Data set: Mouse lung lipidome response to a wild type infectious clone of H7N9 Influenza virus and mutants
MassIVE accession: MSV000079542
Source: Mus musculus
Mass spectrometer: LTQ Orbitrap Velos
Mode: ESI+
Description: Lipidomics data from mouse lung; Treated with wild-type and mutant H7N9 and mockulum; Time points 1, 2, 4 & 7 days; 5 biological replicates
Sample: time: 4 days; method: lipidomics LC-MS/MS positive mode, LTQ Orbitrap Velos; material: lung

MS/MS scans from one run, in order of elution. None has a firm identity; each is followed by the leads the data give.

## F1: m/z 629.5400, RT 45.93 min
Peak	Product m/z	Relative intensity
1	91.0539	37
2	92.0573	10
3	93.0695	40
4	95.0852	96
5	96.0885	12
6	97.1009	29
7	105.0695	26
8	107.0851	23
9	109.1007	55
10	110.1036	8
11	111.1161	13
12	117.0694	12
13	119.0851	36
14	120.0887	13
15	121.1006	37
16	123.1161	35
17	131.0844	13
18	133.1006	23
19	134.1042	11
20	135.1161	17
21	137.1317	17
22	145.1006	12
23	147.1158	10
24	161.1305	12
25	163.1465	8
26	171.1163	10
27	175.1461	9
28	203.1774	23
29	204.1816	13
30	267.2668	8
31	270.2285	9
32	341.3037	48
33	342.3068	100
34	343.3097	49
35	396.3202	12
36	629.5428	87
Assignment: Fragments with one fitting formula: 171.1163 C13H15+, 147.1158 C11H15+, 145.1006 C11H13+, 137.1317 C10H17+, 135.1161 C10H15+, 133.1006 C10H13+, 131.0844 C10H11+, 123.1161 C9H15+, 121.1006 C9H13+, 119.0851 C9H11+, 117.0694 C9H9+, 111.1161 C8H15+, 109.1007 C8H13+, 107.0851 C8H11+, 105.0695 C8H9+, 97.1009 C7H13+, 95.0852 C7H11+, 93.0695 C7H9+, 91.0539 C7H7+. Often a marker: 91.0539 (benzyl or tropylium); isomers are possible.

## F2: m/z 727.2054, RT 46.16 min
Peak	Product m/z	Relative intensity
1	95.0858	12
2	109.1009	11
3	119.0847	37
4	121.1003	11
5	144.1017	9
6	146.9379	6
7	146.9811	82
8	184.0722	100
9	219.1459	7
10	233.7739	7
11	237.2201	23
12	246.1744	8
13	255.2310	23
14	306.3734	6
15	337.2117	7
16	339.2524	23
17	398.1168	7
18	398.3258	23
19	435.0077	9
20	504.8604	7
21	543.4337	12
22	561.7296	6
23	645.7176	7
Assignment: Fragments with one fitting formula: 144.1017 C7H14NO2+, 121.1003 C9H13+, 119.0847 C9H11+, 109.1009 C8H13+, 95.0858 C7H11+.

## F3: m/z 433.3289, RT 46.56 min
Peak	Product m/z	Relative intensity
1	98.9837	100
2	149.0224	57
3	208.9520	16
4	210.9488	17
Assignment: Tentative composition C27H45O4+. Much of the strong signal is not assigned to this ion.
